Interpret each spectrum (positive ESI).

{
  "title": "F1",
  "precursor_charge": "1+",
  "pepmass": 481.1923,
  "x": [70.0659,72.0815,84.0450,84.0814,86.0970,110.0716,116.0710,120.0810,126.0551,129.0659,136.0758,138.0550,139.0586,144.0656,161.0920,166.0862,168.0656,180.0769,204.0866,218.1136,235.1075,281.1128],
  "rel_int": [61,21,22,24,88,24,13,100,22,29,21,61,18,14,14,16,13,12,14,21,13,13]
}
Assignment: Fragments with one fitting formula: 168.0656 C8H10NO3+, 161.0920 C6H13N2O3+, 144.0656 C6H10NO3+, 138.0550 C7H8NO2+, 136.0758 C8H10NO+, 129.0659 C5H9N2O2+, 126.0551 C6H8NO2+, 120.0810 C8H10N+, 116.0710 C5H10NO2+, 110.0716 C5H8N3+, 86.0970 C5H12N+, 84.0814 C5H10N+, 84.0450 C4H6NO+, 72.0815 C4H10N+. Commonly read as 136.0758 (tyrosine immonium), 120.0810 (phenylalanine immonium), 110.0716 (histidine immonium), though other structures fit. Formula candidates: C21H29N4O9+ 0.13. Eluted at 8.1 min.

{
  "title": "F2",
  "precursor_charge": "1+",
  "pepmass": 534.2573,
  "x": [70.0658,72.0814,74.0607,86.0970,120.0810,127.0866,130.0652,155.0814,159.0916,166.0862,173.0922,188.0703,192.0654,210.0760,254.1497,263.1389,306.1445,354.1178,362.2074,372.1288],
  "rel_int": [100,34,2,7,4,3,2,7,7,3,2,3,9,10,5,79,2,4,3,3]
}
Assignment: Fragments with one fitting formula: 159.0916 C10H11N2+, 155.0814 C7H11N2O2+, 86.0970 C5H12N+, 72.0814 C4H10N+, 70.0658 C4H8N+. Commonly read as 70.0658 (proline immonium), though other structures fit. Eluted at 8.1 min.

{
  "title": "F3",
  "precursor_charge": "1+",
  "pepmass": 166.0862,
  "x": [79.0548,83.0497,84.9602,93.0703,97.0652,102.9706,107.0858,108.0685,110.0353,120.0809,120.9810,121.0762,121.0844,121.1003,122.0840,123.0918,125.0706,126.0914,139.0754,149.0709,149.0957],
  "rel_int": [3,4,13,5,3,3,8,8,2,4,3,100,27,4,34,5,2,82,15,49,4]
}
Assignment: Likely formula C9H11NO2 ([M+H]+, ion C9H12NO2+). Much of the strong signal is not assigned to this ion. Eluted at 8.1 min.

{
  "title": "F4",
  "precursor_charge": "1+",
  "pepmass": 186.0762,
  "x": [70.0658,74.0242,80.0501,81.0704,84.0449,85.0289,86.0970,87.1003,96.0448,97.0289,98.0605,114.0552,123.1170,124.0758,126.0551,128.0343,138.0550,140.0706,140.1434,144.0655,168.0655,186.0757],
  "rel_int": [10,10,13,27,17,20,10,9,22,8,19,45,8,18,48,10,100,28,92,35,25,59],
  "assignment": ["C4H8N+ (C4H4O4 lost)","C2H4NO2+ (C6H8O2 lost)","C5H6N+ (C3H6O4 lost)","C6H9+ (C2H3NO4 lost)","C4H6NO+ (C4H6O3 lost)","C4H5O2+ (C4H7NO2 lost)","C5H12N+ (C3O4 lost)","","C5H6NO+ (C3H6O3 lost)","C5H5O2+ (C3H7NO2 lost)","C5H8NO+ (C3H4O3 lost)","C5H8NO2+ (C3H4O2 lost)","","C7H10NO+ (CH2O3 lost)","C6H8NO2+ (C2H4O2 lost)","C5H6NO3+ (C3H6O lost)","C7H8NO2+ (CH4O2 lost)","C7H10NO2+ (CH2O2 lost)","","C6H10NO3+ (C2H2O lost)","C8H10NO3+ (H2O lost)","C8H12NO4+ precursor"]
}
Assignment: Likely formula C8H15NO6 ([M+H-2H2O]+, ion C8H12NO4+). Confidence 0.89. Eluted at 8.1 min.
Ranked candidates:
23% N-acetylglucosamine, CC(=O)NC1C(O)OC(CO)C(O)C1O as [M+H-2H2O]+
18% N-Acetyl-D-Mannosamine, CC(=O)NC(C=O)C(O)C(O)C(O)CO as [M+H-2H2O]+
6% CC(=O)NC1C2OCC(O2)C(O)C1O as [M+H-H2O]+
3% 2-Acetamidoglucal, CC(=O)NC1=COC(CO)C(O)C1O as [M+H-H2O]+
50% something else

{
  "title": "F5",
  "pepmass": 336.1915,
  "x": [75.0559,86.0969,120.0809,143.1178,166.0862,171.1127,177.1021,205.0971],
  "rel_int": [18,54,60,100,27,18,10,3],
  "assignment": ["C2H7N2O+","C5H12N+","C8H10N+","C7H15N2O+ (C10H11NO3 lost)","C9H12NO2+ (C8H14N2O2 lost)","C8H15N2O2+ (C9H11NO2 lost)","C10H13N2O+ (C7H13NO3 lost)",""]
}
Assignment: [M+H]+ of C17H25N3O4; a weak lead is Gly-Leu-Phe, CC(C)CC(NC(=O)CN)C(=O)NC(Cc1ccccc1)C(=O)O or something close to it. Confidence 0.51. Eluted at 8.2 min.
Ranked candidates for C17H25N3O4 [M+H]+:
29% Gly-Leu-Phe, CC(C)CC(NC(=O)CN)C(=O)NC(Cc1ccccc1)C(=O)O
5% Gly-Phe-Leu, CC(C)CC(NC(=O)C(Cc1ccccc1)NC(=O)CN)C(=O)O
5% Gly-Phe-Ile, CCC(C)C(NC(=O)C(Cc1ccccc1)NC(=O)CN)C(=O)O
5% Gly-Ile-Phe, CCC(C)C(NC(=O)CN)C(=O)NC(Cc1ccccc1)C(=O)O
56% something else

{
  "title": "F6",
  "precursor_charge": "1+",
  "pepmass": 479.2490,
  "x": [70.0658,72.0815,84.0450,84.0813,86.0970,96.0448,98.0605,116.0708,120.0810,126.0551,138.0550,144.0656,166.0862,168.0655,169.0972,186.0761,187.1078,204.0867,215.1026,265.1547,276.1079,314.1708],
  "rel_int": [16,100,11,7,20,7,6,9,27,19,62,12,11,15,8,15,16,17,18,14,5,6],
  "assignment": ["C4H8N+","C4H10N+","C4H6NO+","C5H10N+","C5H12N+","C5H6NO+","C5H8NO+","C5H10NO2+","C8H10N+","C6H8NO2+","C7H8NO2+","C6H10NO3+","C9H12NO2+","C8H10NO3+","C8H13N2O2+","C8H12NO4+","C8H15N2O3+","C8H14NO5+","C9H15N2O4+","C14H21N2O3+","C11H18NO7+","C14H24N3O5+ (C9H11NO2 lost)"]
}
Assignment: Best ion formula, uncertain: C23H35N4O7+. A better scan would help confirm this. Confidence 0.59. Eluted at 8.2 min.

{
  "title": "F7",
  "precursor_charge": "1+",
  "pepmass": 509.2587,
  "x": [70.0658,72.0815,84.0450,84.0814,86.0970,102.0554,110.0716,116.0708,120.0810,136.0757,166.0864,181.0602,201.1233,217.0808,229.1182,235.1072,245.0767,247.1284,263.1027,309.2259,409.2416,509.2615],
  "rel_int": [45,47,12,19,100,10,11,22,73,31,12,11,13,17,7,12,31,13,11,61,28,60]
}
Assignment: Fragments with one fitting formula: 136.0757 C8H10NO+, 120.0810 C8H10N+, 116.0708 C5H10NO2+, 110.0716 C5H8N3+, 102.0554 C4H8NO2+, 86.0970 C5H12N+, 84.0814 C5H10N+, 84.0450 C4H6NO+, 72.0815 C4H10N+. Commonly read as 136.0757 (tyrosine immonium), 120.0810 (phenylalanine immonium), 86.0970 (leucine or isoleucine immonium), though other structures fit. Eluted at 8.2 min.

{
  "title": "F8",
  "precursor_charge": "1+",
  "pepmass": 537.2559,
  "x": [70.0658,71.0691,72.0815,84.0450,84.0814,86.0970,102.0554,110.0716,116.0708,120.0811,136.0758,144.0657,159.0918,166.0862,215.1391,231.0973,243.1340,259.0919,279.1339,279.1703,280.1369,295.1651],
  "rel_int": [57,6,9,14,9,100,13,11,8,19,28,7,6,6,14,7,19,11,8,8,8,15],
  "assignment": ["C4H8N+","","C4H10N+","C4H6NO+","C5H10N+","C5H12N+","C4H8NO2+","C5H8N3+","C5H10NO2+","C8H10N+","C8H10NO+","C6H10NO3+","C10H11N2+","C9H12NO2+","C10H19N2O3+","C9H15N2O5+","C11H19N2O4+","","C14H19N2O4+","C15H23N2O3+","","C15H23N2O4+"]
}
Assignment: Best ion formula, uncertain: C25H37N4O9+. Confidence 0.58. Eluted at 8.2 min.
Ranked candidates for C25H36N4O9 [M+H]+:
21% CCC(C)C(N)C(=O)NC(CCC(=O)O)C(=O)NC(CCC(=O)O)C(=O)NC(Cc1ccccc1)C(=O)O
4% CC(C)CC(N)C(=O)NC(CCC(=O)O)C(=O)NC(CCC(=O)O)C(=O)NC(Cc1ccccc1)C(=O)O (in silico)
75% something else

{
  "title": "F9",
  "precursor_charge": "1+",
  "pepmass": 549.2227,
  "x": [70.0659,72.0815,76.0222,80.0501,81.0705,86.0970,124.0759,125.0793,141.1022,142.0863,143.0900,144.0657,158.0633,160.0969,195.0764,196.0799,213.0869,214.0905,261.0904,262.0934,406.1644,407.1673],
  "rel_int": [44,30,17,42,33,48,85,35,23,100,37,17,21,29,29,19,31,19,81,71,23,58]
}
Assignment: Fragments with one fitting formula: 160.0969 C7H14NO3+, 144.0657 C6H10NO3+, 142.0863 C7H12NO2+, 141.1022 C7H13N2O+, 124.0759 C7H10NO+, 86.0970 C5H12N+, 81.0705 C6H9+, 80.0501 C5H6N+. Commonly read as 86.0970 (leucine or isoleucine immonium), though other structures fit. Eluted at 8.2 min.

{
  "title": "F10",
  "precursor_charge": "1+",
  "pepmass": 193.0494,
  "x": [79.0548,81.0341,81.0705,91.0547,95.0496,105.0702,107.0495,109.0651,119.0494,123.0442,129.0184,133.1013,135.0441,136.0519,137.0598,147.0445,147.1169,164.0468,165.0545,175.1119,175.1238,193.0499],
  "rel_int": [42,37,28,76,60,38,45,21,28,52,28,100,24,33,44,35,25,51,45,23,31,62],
  "assignment": ["C6H7+ (C4H2O4 lost)","C5H5O+ (C5H4O3 lost)","","C7H7+ (C3H2O4 lost)","C6H7O+ (C4H2O3 lost)","C8H9+ (C2O4 lost)","C7H7O+ (C3H2O3 lost)","C7H9O+ (C3O3 lost)","C8H7O+ (C2H2O3 lost)","C7H7O2+ (C3H2O2 lost)","C5H5O4+ (C5H4 lost)","","C8H7O2+ (C2H2O2 lost)","C8H8O2+•","C8H9O2+ (C2O2 lost)","C9H7O2+ (CH2O2 lost)","","C9H8O3+•","C9H9O3+ (CO lost)","","","C10H9O4+ precursor"]
}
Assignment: Composition C10H9O4+; not identified further. Confidence 1.00. Eluted at 8.2 min.

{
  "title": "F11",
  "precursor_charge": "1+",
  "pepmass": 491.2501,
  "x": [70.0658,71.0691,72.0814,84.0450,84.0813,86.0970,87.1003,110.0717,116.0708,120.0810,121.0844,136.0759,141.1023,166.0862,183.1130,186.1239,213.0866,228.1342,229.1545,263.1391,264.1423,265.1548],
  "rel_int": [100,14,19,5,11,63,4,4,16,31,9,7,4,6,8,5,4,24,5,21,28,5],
  "assignment": ["C4H8N+","","C4H10N+","C4H6NO+","C5H10N+","C5H12N+","","","C5H10NO2+","C8H10N+","","C8H10NO+","C7H13N2O+","C9H12NO2+","C9H15N2O2+","C8H16N3O2+","C9H13N2O4+","C10H18N3O3+","C11H21N2O3+","C14H19N2O3+","","C14H21N2O3+"]
}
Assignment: Likely formula C24H34N4O7 ([M+H]+, ion C24H35N4O7+). Confidence 0.83. Eluted at 8.2 min.
Ranked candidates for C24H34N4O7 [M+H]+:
7% CCC(C)C(NC(=O)C(N)CC(=O)O)C(=O)N1CCCC1C(=O)NC(Cc1ccccc1)C(=O)O
3% CC(C)CC(N)C(=O)NC(CC(=O)O)C(=O)N1CCCC1C(=O)NC(Cc1ccccc1)C(=O)O (in silico)
90% something else

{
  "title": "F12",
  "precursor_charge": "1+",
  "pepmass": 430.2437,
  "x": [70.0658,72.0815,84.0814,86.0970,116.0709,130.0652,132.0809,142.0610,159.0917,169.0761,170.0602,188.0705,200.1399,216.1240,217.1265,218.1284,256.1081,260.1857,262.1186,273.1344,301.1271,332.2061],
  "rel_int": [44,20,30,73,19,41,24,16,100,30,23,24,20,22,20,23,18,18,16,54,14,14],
  "assignment": ["C4H8N+","C4H10N+","C5H10N+","C5H12N+","C5H10NO2+","C9H8N+","C9H10N+","","","","C11H8NO+","C11H10NO2+","","C10H18NO4+","","","","C13H26NO4+ (C8H10O4 lost)","","C13H21O6+ (C8H15NO2 lost)","",""]
}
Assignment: Best ion formula, uncertain: C21H36NO8+. A better scan would help confirm this. Confidence 0.81. Eluted at 8.2 min.

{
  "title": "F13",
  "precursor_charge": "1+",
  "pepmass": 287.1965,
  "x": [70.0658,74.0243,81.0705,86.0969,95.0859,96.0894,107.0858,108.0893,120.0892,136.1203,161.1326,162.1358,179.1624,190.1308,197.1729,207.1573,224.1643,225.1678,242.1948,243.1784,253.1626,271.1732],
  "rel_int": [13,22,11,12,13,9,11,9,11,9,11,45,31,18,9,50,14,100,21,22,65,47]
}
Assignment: Fragments with one fitting formula: 161.1326 C12H17+, 107.0858 C8H11+, 95.0859 C7H11+, 86.0969 C5H12N+, 81.0705 C6H9+, 74.0243 C2H4NO2+, 70.0658 C4H8N+. Eluted at 8.2 min.

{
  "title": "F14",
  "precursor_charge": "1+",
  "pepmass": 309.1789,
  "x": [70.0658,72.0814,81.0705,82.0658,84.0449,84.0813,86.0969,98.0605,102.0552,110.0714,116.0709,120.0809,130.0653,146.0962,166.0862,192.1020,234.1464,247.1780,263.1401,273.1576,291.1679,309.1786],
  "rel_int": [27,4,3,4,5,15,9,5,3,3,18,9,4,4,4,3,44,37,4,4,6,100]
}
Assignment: Fragments with one fitting formula: 116.0709 C5H10NO2+, 110.0714 C5H8N3+, 102.0552 C4H8NO2+, 98.0605 C5H8NO+, 86.0969 C5H12N+, 84.0813 C5H10N+, 84.0449 C4H6NO+, 82.0658 C5H8N+, 81.0705 C6H9+, 72.0814 C4H10N+, 70.0658 C4H8N+. Commonly read as 86.0969 (leucine or isoleucine immonium), 84.0813 (lysine or pipecolate immonium), 70.0658 (proline immonium), though other structures fit. Eluted at 8.2 min.

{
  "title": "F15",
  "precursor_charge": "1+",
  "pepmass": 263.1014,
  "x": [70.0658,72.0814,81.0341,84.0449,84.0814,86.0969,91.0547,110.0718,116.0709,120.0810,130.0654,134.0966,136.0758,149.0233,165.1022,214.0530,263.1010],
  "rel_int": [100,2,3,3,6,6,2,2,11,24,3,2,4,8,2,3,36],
  "assignment": ["C4H8N+ (C9H7NO4 lost)","","","","C5H10N+ (C8H5NO4 lost)","","","","C5H10NO2+ (C8H5NO2 lost)","C8H10N+ (C5H5NO4 lost)","","","","C8H5O3+ (C5H10N2O lost)","","","C13H15N2O4+ precursor"]
}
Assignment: Likely formula C13H14N2O4 ([M+H]+, ion C13H15N2O4+). Class: Carboxylic acids and derivatives. Confidence 0.77. Eluted at 8.3 min.

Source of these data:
Sample origin: Streptomyces clavuligerus
Acquired on: Q Exactive
Genotype: nocE overexpression
Extract: methanol
Dataset: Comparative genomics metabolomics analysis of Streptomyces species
